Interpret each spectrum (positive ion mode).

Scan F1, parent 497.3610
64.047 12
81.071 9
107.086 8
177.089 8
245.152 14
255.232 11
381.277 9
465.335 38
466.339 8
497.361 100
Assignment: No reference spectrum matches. Formula: undetermined. Small ions: 107.086 C8H11+. tR 442 s.

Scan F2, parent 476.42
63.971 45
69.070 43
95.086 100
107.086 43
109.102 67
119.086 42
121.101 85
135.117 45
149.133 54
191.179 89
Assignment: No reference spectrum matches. Formula: undetermined. Small ions: 119.086 C9H11+, 109.102 C8H13+, 107.086 C8H11+, 95.086 C7H11+, 69.070 C5H9+. tR 442 s.

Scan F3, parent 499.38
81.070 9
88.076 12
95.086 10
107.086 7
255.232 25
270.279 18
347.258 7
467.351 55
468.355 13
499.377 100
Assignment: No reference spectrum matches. Formula: undetermined. Small ions: 107.086 C8H11+, 95.086 C7H11+, 88.076 C4H10NO+, 81.070 C6H9+. tR 443 s.

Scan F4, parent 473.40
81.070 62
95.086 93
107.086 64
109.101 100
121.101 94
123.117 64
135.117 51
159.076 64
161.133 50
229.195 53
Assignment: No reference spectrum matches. Formula: undetermined. Small ions: 161.133 C12H17+, 159.076 C6H11N2O3+, 109.101 C8H13+, 107.086 C8H11+, 95.086 C7H11+, 81.070 C6H9+. tR 443 s.

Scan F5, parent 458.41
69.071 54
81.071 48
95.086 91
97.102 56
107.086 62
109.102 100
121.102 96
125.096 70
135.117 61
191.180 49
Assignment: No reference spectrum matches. Formula: undetermined. Small ions: 125.096 C8H13O+, 109.102 C8H13+, 107.086 C8H11+, 97.102 C7H13+, 95.086 C7H11+, 81.071 C6H9+. tR 444 s.

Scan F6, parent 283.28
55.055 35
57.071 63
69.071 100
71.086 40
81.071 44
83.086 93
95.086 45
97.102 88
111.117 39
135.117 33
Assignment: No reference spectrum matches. Formula: undetermined. Small ions: 83.086 C6H11+, 81.071 C6H9+. tR 444 s.

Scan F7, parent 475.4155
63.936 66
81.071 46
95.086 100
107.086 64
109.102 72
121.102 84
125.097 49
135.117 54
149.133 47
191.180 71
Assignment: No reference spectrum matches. Formula: undetermined. Small ions: 125.097 C8H13O+, 109.102 C8H13+, 107.086 C8H11+, 95.086 C7H11+, 81.071 C6H9+. tR 444 s.

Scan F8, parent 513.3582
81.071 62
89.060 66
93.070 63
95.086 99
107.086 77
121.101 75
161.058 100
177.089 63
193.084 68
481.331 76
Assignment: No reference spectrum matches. Formula: undetermined. Small ions: 107.086 C8H11+, 95.086 C7H11+, 93.070 C7H9+, 89.060 C4H9O2+, 81.071 C6H9+. tR 445 s.

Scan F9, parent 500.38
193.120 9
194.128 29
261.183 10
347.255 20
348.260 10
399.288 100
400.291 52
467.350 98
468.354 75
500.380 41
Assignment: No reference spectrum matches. Formula: undetermined. tR 445 s.

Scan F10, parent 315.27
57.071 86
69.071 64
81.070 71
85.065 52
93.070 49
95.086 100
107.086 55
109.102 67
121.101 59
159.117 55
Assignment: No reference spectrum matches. Formula: undetermined. Small ions: 109.102 C8H13+, 107.086 C8H11+, 95.086 C7H11+, 93.070 C7H9+, 85.065 C5H9O+, 81.070 C6H9+. tR 446 s.

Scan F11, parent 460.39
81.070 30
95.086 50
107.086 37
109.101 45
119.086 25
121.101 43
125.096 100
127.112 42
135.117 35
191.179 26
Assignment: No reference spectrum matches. Formula: undetermined. Small ions: 127.112 C8H15O+, 125.096 C8H13O+, 119.086 C9H11+, 109.101 C8H13+, 107.086 C8H11+, 95.086 C7H11+, 81.070 C6H9+. tR 447 s.

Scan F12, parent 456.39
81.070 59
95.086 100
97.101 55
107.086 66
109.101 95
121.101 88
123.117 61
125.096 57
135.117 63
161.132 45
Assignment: Best ion formula, uncertain: C31H51O2+. The selected precursor is its M+1 isotope peak. tR 447 s.

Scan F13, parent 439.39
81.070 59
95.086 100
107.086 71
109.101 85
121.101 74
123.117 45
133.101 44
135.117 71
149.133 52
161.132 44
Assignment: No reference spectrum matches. Formula: undetermined. Small ions: 161.132 C12H17+, 109.101 C8H13+, 107.086 C8H11+, 95.086 C7H11+, 81.070 C6H9+. tR 448 s.

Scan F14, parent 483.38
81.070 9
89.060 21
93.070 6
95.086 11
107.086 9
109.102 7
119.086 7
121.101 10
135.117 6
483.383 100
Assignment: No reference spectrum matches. Formula: undetermined. Small ions: 119.086 C9H11+, 109.102 C8H13+, 107.086 C8H11+, 95.086 C7H11+, 93.070 C7H9+, 89.060 C4H9O2+, 81.070 C6H9+. tR 449 s.

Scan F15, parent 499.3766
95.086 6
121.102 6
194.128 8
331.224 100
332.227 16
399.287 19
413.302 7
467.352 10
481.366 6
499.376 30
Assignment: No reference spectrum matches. Formula: undetermined. Small ions: 95.086 C7H11+. tR 450 s.

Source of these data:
Species: Euphorbiaceae
MS platform: Q-Exactive Plus
Preparation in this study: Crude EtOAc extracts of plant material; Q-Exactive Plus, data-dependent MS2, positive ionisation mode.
Method: Q-Exactive Plus, ddMS2, positive mode
Extract: ethyl acetate
Material: plant crude extract
Setting: New Caledonia
Study: New Caledonian Euphorbiaceae part1
Repository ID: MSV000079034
